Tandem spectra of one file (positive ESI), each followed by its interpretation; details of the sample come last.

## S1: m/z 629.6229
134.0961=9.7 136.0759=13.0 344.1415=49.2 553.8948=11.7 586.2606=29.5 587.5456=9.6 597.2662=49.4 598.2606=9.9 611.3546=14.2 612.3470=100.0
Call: Low-mass fragments fit 136.0759 C8H10NO+. Formula: undetermined. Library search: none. Retention time: 411 s.

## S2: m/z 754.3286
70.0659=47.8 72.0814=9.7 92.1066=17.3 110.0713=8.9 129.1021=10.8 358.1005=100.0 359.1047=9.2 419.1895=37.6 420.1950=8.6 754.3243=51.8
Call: Low-mass fragments fit 110.0713 C5H8N3+, 72.0814 C4H10N+, 70.0659 C4H8N+. Commonly read as 70.0659 (proline immonium), though other structures fit. Formula: undetermined. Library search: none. Retention time: 412 s.

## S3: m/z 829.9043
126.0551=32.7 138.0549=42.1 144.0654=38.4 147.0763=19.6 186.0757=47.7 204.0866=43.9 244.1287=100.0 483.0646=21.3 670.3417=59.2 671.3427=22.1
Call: Low-mass fragments fit 147.0763 C5H11N2O3+, 144.0654 C6H10NO3+, 126.0551 C6H8NO2+. Formula: undetermined. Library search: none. Retention time: 413 s.

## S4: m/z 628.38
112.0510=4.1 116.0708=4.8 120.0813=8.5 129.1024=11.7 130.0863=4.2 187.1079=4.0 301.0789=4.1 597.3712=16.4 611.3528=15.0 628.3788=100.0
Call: Low-mass fragments fit 129.1024 C6H13N2O+, 120.0813 C8H10N+, 116.0708 C5H10NO2+, 112.0510 C4H6N3O+. Commonly read as 120.0813 (phenylalanine immonium), though other structures fit. Formula: undetermined. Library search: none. Retention time: 414 s.

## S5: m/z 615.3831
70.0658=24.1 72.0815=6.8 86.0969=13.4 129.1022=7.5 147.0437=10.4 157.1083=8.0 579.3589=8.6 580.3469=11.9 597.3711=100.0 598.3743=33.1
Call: Low-mass fragments fit 157.1083 C6H13N4O+, 86.0969 C5H12N+, 72.0815 C4H10N+, 70.0658 C4H8N+. Commonly read as 70.0658 (proline immonium), though other structures fit. Formula: undetermined. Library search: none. Retention time: 414 s.

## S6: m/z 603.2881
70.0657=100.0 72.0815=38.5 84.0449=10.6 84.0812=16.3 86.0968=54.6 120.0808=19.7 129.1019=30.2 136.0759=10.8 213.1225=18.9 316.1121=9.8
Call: Low-mass fragments fit 136.0759 C8H10NO+, 120.0808 C8H10N+, 86.0968 C5H12N+, 84.0812 C5H10N+, 84.0449 C4H6NO+, 72.0815 C4H10N+, 70.0657 C4H8N+. Commonly read as 120.0808 (phenylalanine immonium), 86.0968 (leucine or isoleucine immonium), 84.0812 (lysine or pipecolate immonium), though other structures fit. Formula: undetermined. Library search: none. Retention time: 415 s.

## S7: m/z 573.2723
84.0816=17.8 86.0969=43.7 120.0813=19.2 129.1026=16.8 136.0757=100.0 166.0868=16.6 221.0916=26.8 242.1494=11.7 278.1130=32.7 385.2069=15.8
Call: Low-mass fragments fit 129.1026 C6H13N2O+, 120.0813 C8H10N+, 86.0969 C5H12N+, 84.0816 C5H10N+. Commonly read as 120.0813 (phenylalanine immonium), 86.0969 (leucine or isoleucine immonium), 84.0816 (lysine or pipecolate immonium), though other structures fit. Formula: undetermined. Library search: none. Retention time: 415 s.

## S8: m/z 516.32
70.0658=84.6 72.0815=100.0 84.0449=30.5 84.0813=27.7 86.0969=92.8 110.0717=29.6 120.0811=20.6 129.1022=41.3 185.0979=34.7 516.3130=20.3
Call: Low-mass fragments fit 120.0811 C8H10N+, 110.0717 C5H8N3+, 86.0969 C5H12N+, 84.0813 C5H10N+, 84.0449 C4H6NO+, 72.0815 C4H10N+, 70.0658 C4H8N+. Commonly read as 120.0811 (phenylalanine immonium), 110.0717 (histidine immonium), 86.0969 (leucine or isoleucine immonium), though other structures fit. Formula: undetermined. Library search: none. Retention time: 416 s.

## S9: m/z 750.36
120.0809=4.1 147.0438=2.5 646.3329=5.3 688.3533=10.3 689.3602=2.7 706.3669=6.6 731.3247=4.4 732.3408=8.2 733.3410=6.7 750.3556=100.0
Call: Low-mass fragments fit 120.0809 C8H10N+. Commonly read as 120.0809 (phenylalanine immonium), though other structures fit. Formula: undetermined. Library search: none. Retention time: 417 s.

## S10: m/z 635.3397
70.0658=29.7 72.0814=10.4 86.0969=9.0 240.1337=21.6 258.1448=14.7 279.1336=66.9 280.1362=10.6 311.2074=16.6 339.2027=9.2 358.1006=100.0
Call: Low-mass fragments fit 86.0969 C5H12N+, 72.0814 C4H10N+, 70.0658 C4H8N+. Commonly read as 70.0658 (proline immonium), though other structures fit. Formula: undetermined. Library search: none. Retention time: 418 s.

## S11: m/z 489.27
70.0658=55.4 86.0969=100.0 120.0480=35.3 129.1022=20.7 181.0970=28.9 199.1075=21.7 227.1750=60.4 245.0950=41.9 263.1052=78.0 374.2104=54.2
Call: Low-mass fragments fit 86.0969 C5H12N+, 70.0658 C4H8N+. Commonly read as 86.0969 (leucine or isoleucine immonium), 70.0658 (proline immonium), though other structures fit. Formula: undetermined. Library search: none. Retention time: 419 s.

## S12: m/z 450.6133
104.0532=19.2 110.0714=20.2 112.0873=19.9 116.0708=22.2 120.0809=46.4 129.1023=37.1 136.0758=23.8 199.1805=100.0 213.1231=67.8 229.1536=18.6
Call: Low-mass fragments fit 136.0758 C8H10NO+, 120.0809 C8H10N+, 116.0708 C5H10NO2+, 112.0873 C5H10N3+, 110.0714 C5H8N3+. Commonly read as 136.0758 (tyrosine immonium), 120.0809 (phenylalanine immonium), 110.0714 (histidine immonium), though other structures fit. Formula: undetermined. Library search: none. Retention time: 419 s.

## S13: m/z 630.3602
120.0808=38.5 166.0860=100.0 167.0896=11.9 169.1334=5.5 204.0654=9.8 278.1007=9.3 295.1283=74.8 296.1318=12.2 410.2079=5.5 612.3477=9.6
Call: Low-mass fragments fit 120.0808 C8H10N+. Commonly read as 120.0808 (phenylalanine immonium), though other structures fit. Formula: undetermined. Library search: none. Retention time: 419 s.

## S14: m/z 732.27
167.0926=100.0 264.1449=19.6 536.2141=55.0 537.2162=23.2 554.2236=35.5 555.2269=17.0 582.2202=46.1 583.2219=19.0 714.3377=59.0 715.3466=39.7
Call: Formula: undetermined. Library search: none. Retention time: 420 s.

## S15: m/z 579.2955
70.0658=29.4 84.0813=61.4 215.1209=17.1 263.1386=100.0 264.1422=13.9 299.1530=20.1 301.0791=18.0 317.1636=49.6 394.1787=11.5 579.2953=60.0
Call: Low-mass fragments fit 84.0813 C5H10N+, 70.0658 C4H8N+. Commonly read as 84.0813 (lysine or pipecolate immonium), 70.0658 (proline immonium), though other structures fit. Formula: undetermined. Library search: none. Retention time: 421 s.

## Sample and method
Source: Theonella swinhoei
Instrument: Q Exactive
Study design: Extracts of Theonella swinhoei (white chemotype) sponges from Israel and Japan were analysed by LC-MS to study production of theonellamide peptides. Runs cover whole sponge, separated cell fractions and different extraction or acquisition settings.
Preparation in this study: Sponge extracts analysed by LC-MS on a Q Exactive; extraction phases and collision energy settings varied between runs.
Material: sponge tissue
Dataset: Theonella swinhoei (white chemotype)
